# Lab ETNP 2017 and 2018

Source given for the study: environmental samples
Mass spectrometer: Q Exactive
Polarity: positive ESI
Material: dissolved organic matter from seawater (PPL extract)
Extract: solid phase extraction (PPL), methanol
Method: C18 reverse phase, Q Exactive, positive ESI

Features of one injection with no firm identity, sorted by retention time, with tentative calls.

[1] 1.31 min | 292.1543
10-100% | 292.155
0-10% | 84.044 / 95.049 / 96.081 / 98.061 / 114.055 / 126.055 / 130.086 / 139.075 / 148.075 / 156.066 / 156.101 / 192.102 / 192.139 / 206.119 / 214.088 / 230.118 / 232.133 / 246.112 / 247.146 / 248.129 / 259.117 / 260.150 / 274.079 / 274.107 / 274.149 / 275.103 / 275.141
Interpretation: Ion C16H22NO4+, likely [M+H]+ of C16H21NO4; structure open. Estimated probability 0.81.
Peak assignments: m/z 292.155 C16H22NO4+ precursor; m/z 248.129 C14H18NO3+; m/z 246.112 C14H16NO3+; m/z 232.133 C14H18NO2+; m/z 230.118 C14H16NO2+; m/z 192.139 C12H18NO+; m/z 192.102 C11H14NO2+; m/z 156.066 C7H10NO3+; m/z 148.075 C9H10NO+; m/z 139.075 C8H11O2+; m/z 130.086 C6H12NO2+; m/z 126.055 C6H8NO2+; m/z 114.055 C5H8NO2+; m/z 98.061 C5H8NO+; m/z 96.081 C6H10N+; m/z 95.049 C6H7O+; m/z 84.044 C4H6NO+

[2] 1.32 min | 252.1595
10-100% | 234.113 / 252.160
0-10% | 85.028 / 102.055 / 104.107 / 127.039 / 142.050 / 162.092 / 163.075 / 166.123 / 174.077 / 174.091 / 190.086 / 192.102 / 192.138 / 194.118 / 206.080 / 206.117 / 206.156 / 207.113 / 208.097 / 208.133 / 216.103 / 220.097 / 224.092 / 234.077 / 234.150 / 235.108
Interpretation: Tentative composition C14H22NO3+. Estimated probability 0.90.
Peak assignments: m/z 252.160 C14H22NO3+ precursor; m/z 234.150 C14H20NO2+; m/z 208.133 C12H18NO2+; m/z 208.097 C11H14NO3+; m/z 206.117 C12H16NO2+; m/z 194.118 C11H16NO2+; m/z 192.138 C12H18NO+; m/z 192.102 C11H14NO2+; m/z 190.086 C11H12NO2+; m/z 174.091 C11H12NO+; m/z 166.123 C10H16NO+; m/z 163.075 C10H11O2+; m/z 162.092 C10H12NO+; m/z 142.050 C6H8NO3+; m/z 127.039 C6H7O3+; m/z 104.107 C5H14NO+; m/z 102.055 C4H8NO2+; m/z 85.028 C4H5O2+

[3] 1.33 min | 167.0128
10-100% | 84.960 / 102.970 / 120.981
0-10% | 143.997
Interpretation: Reads as inorganic or metal-containing ion. Estimated probability 0.80.

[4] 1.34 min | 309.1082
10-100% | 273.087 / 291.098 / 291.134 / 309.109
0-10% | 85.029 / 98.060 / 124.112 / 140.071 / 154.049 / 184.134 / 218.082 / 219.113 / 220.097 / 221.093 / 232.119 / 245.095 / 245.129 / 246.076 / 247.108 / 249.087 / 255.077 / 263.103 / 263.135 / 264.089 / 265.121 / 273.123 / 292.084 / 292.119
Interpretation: Ion C14H17N2O6+, likely [M+H]+ of C14H16N2O6; structure open. Estimated probability 0.86.
Peak assignments: m/z 309.109 C14H17N2O6+ precursor; m/z 291.098 C14H15N2O5+; m/z 273.087 C14H13N2O4+; m/z 263.103 C13H15N2O4+; m/z 255.077 C14H11N2O3+; m/z 249.087 C12H13N2O4+; m/z 247.108 C13H15N2O3+; m/z 246.076 C13H12NO4+; m/z 220.097 C12H14NO3+; m/z 219.113 C12H15N2O2+; m/z 154.049 C7H8NO3+; m/z 140.071 C7H10NO2+; m/z 124.112 C8H14N+; m/z 98.060 C5H8NO+; m/z 85.029 C4H5O2+

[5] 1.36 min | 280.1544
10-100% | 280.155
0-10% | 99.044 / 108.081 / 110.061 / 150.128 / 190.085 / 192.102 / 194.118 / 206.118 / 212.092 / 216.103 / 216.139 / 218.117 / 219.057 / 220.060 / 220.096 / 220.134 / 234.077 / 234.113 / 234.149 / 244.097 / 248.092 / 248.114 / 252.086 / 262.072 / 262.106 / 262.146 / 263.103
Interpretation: Tentative composition C15H22NO4+.

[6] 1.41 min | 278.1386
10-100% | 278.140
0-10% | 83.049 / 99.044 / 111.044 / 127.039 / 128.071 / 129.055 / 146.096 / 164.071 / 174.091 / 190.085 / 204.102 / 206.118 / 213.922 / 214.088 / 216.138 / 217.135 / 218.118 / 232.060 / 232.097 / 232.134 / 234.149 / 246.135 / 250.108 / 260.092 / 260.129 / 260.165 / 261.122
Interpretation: Composition C15H20NO4+; not identified further. Estimated probability 1.00.
Peak assignments: m/z 278.140 C15H20NO4+ precursor; m/z 250.108 C13H16NO4+; m/z 234.149 C14H20NO2+; m/z 232.134 C14H18NO2+; m/z 232.097 C13H14NO3+; m/z 218.118 C13H16NO2+; m/z 216.138 C14H18NO+; m/z 206.118 C12H16NO2+; m/z 204.102 C12H14NO2+; m/z 174.091 C11H12NO+; m/z 164.071 C9H10NO2+; m/z 146.096 C10H12N+; m/z 129.055 C6H9O3+; m/z 128.071 C6H10NO2+; m/z 127.039 C6H7O3+; m/z 111.044 C6H7O2+; m/z 99.044 C5H7O2+; m/z 83.049 C5H7O+

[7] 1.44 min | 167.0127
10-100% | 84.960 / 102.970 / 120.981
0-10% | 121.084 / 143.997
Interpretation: Reads as inorganic or metal-containing ion. Estimated probability 0.80.

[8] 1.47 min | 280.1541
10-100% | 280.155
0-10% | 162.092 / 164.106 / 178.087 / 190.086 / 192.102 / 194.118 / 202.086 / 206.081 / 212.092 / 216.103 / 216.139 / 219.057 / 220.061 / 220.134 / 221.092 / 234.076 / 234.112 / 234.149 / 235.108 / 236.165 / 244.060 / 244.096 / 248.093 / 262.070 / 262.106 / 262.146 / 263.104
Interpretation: Tentative composition C15H22NO4+. Estimated probability 0.76.
Peak assignments: m/z 280.155 C15H22NO4+ precursor; m/z 236.165 C14H22NO2+; m/z 234.149 C14H20NO2+; m/z 234.112 C13H16NO3+; m/z 220.134 C13H18NO2+; m/z 216.139 C14H18NO+; m/z 216.103 C13H14NO2+; m/z 212.092 C10H14NO4+; m/z 206.081 C11H12NO3+; m/z 202.086 C12H12NO2+; m/z 194.118 C11H16NO2+; m/z 192.102 C11H14NO2+; m/z 190.086 C11H12NO2+; m/z 178.087 C10H12NO2+; m/z 164.106 C10H14NO+; m/z 162.092 C10H12NO+

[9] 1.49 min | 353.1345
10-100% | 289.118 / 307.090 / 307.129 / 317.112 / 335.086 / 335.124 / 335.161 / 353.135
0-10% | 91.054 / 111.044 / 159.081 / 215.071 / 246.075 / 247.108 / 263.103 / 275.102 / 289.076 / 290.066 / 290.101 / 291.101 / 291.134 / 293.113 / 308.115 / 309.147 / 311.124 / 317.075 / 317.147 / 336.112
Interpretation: Composition C16H21N2O7+; not identified further. This scan alone may not settle the call. Estimated probability 0.91.
Peak assignments: m/z 353.135 C16H21N2O7+ precursor; m/z 335.124 C16H19N2O6+; m/z 311.124 C14H19N2O6+; m/z 307.129 C15H19N2O5+; m/z 293.113 C14H17N2O5+; m/z 291.134 C15H19N2O4+; m/z 290.066 C14H12NO6+; m/z 289.118 C15H17N2O4+; m/z 275.102 C14H15N2O4+; m/z 263.103 C13H15N2O4+; m/z 247.108 C13H15N2O3+; m/z 215.071 C13H11O3+; m/z 159.081 C11H11O+; m/z 111.044 C6H7O2+; m/z 91.054 C7H7+

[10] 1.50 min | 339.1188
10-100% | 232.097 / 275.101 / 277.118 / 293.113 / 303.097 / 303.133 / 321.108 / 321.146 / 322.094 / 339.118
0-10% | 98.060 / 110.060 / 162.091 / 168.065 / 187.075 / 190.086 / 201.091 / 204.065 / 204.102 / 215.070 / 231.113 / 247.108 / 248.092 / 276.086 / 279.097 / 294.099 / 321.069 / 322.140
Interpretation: Ion C15H19N2O7+, likely [M+H]+ of C15H18N2O7; structure open. Estimated probability 0.86.
Peak assignments: m/z 339.118 C15H19N2O7+ precursor; m/z 321.108 C15H17N2O6+; m/z 303.097 C15H15N2O5+; m/z 293.113 C14H17N2O5+; m/z 279.097 C13H15N2O5+; m/z 277.118 C14H17N2O4+; m/z 276.086 C14H14NO5+; m/z 248.092 C13H14NO4+; m/z 247.108 C13H15N2O3+; m/z 232.097 C13H14NO3+; m/z 231.113 C13H15N2O2+; m/z 215.070 C13H11O3+; m/z 204.102 C12H14NO2+; m/z 204.065 C11H10NO3+; m/z 201.091 C13H13O2+; m/z 190.086 C11H12NO2+; m/z 187.075 C12H11O2+; m/z 168.065 C8H10NO3+; m/z 162.091 C10H12NO+; m/z 110.060 C6H8NO+; m/z 98.060 C5H8NO+

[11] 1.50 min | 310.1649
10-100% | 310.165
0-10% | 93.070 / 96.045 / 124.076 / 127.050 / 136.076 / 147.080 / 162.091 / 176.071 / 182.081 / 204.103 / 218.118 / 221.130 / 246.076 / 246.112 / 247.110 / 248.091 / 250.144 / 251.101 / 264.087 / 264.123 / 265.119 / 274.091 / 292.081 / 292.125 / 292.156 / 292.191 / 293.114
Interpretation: Composition C16H24NO5+; not identified further. This ion alone may not settle the call.

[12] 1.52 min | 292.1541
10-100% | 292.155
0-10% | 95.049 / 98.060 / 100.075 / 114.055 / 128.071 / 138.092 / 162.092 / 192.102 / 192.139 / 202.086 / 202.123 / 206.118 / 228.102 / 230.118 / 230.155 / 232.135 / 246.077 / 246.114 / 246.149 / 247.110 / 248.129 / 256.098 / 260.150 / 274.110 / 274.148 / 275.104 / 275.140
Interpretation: Composition C16H22NO4+; not identified further. Estimated probability 0.98.
Peak assignments: m/z 292.155 C16H22NO4+ precursor; m/z 248.129 C14H18NO3+; m/z 246.149 C15H20NO2+; m/z 230.155 C15H20NO+; m/z 230.118 C14H16NO2+; m/z 228.102 C14H14NO2+; m/z 206.118 C12H16NO2+; m/z 202.123 C13H16NO+; m/z 202.086 C12H12NO2+; m/z 192.139 C12H18NO+; m/z 192.102 C11H14NO2+; m/z 162.092 C10H12NO+; m/z 138.092 C8H12NO+; m/z 128.071 C6H10NO2+; m/z 114.055 C5H8NO2+; m/z 100.075 C5H10NO+; m/z 98.060 C5H8NO+; m/z 95.049 C6H7O+

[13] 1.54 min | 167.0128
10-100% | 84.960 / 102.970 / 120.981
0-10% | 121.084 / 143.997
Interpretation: Reads as inorganic or metal-containing ion. Estimated probability 0.80.

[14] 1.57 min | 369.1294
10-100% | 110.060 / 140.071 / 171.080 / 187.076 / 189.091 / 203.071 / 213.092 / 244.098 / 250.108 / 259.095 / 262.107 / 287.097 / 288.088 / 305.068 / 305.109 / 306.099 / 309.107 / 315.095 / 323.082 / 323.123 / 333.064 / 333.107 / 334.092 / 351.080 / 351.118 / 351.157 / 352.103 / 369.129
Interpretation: Tentative composition C16H21N2O8+. This scan alone may not settle the call. Estimated probability 0.87.
Peak assignments: m/z 369.129 C16H21N2O8+ precursor; m/z 352.103 C16H18NO8+; m/z 351.118 C16H19N2O7+; m/z 334.092 C16H16NO7+; m/z 323.123 C15H19N2O6+; m/z 315.095 C13H17NO8+•; m/z 288.088 C15H14NO5+; m/z 262.107 C14H16NO4+; m/z 250.108 C13H16NO4+; m/z 213.092 C14H13O2+; m/z 203.071 C12H11O3+; m/z 189.091 C12H13O2+; m/z 187.076 C12H11O2+; m/z 171.080 C12H11O+; m/z 140.071 C7H10NO2+; m/z 110.060 C6H8NO+

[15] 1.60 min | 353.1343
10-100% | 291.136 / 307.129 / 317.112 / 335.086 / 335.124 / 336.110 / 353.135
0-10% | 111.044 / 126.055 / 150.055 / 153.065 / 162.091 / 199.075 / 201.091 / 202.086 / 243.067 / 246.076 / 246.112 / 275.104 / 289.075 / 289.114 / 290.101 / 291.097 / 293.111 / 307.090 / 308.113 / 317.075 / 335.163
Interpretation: Tentative composition C16H21N2O7+. Estimated probability 0.75.
Peak assignments: m/z 353.135 C16H21N2O7+ precursor; m/z 335.124 C16H19N2O6+; m/z 317.112 C16H17N2O5+; m/z 308.113 C15H18NO6+; m/z 307.129 C15H19N2O5+; m/z 291.097 C14H15N2O5+; m/z 290.101 C15H16NO5+; m/z 246.112 C14H16NO3+; m/z 246.076 C13H12NO4+; m/z 202.086 C12H12NO2+; m/z 201.091 C13H13O2+; m/z 199.075 C13H11O2+; m/z 162.091 C10H12NO+; m/z 153.065 C7H9N2O2+; m/z 150.055 C8H8NO2+; m/z 126.055 C6H8NO2+; m/z 111.044 C6H7O2+

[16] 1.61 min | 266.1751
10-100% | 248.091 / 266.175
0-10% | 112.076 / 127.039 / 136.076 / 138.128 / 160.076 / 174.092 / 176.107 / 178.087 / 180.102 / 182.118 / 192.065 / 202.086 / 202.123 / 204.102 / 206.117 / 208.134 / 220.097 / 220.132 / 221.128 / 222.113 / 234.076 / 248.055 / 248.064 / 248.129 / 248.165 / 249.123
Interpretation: Composition C15H24NO3+; not identified further. This scan alone may not settle the call.

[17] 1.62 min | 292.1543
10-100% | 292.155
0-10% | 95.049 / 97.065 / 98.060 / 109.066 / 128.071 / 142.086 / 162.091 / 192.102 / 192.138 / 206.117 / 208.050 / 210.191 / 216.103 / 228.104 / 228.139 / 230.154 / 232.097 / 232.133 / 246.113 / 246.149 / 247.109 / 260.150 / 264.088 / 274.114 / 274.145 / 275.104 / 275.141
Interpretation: Ion C16H22NO4+, likely [M+H]+ of C16H21NO4; structure open. Estimated probability 0.81.
Peak assignments: m/z 292.155 C16H22NO4+ precursor; m/z 274.145 C16H20NO3+; m/z 246.149 C15H20NO2+; m/z 246.113 C14H16NO3+; m/z 232.133 C14H18NO2+; m/z 232.097 C13H14NO3+; m/z 230.154 C15H20NO+; m/z 228.139 C15H18NO+; m/z 216.103 C13H14NO2+; m/z 206.117 C12H16NO2+; m/z 192.138 C12H18NO+; m/z 192.102 C11H14NO2+; m/z 162.091 C10H12NO+; m/z 142.086 C7H12NO2+; m/z 128.071 C6H10NO2+; m/z 109.066 C7H9O+; m/z 98.060 C5H8NO+; m/z 97.065 C6H9O+; m/z 95.049 C6H7O+
Structure candidates for C16H21NO4 [M+H]+, most likely first: 4-cyano-4-(3,4-dimethoxyphenyl)-5-methylhexanoic acid, COc1ccc(C(C#N)(CCC(=O)O)C(C)C)cc1OC (0.10); CCCCN1C(=O)C(O)C(C=O)C1c1ccc(OC)cc1 (0.03); something else (0.87)

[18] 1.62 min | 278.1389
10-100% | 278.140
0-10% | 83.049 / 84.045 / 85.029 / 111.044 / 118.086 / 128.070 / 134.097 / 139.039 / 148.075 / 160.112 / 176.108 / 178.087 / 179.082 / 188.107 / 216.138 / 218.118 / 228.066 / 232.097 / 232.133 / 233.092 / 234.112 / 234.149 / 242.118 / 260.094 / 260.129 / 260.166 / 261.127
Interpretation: Composition C15H20NO4+; not identified further. Estimated probability 0.99.
Peak assignments: m/z 278.140 C15H20NO4+ precursor; m/z 242.118 C15H16NO2+; m/z 234.149 C14H20NO2+; m/z 234.112 C13H16NO3+; m/z 232.133 C14H18NO2+; m/z 232.097 C13H14NO3+; m/z 218.118 C13H16NO2+; m/z 216.138 C14H18NO+; m/z 188.107 C12H14NO+; m/z 178.087 C10H12NO2+; m/z 176.108 C11H14NO+; m/z 160.112 C11H14N+; m/z 139.039 C7H7O3+; m/z 134.097 C9H12N+; m/z 128.070 C6H10NO2+; m/z 118.086 C5H12NO2+; m/z 111.044 C6H7O2+; m/z 85.029 C4H5O2+; m/z 84.045 C4H6NO+; m/z 83.049 C5H7O+

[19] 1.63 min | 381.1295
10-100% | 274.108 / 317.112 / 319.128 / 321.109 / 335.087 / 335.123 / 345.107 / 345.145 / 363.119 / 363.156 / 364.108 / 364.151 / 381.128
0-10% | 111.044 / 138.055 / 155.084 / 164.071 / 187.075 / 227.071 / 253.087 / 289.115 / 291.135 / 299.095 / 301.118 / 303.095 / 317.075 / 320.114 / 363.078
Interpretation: Tentative composition C17H21N2O8+. This scan alone may not settle the call. Estimated probability 0.75.
Peak assignments: m/z 381.128 C17H21N2O8+ precursor; m/z 363.119 C17H19N2O7+; m/z 335.123 C16H19N2O6+; m/z 335.087 C15H15N2O7+; m/z 321.109 C15H17N2O6+; m/z 320.114 C16H18NO6+; m/z 319.128 C16H19N2O5+; m/z 303.095 C12H17NO8+•; m/z 301.118 C16H17N2O4+; m/z 291.135 C15H19N2O4+; m/z 274.108 C15H16NO4+; m/z 227.071 C14H11O3+; m/z 187.075 C12H11O2+; m/z 164.071 C9H10NO2+; m/z 138.055 C7H8NO2+; m/z 111.044 C6H7O2+
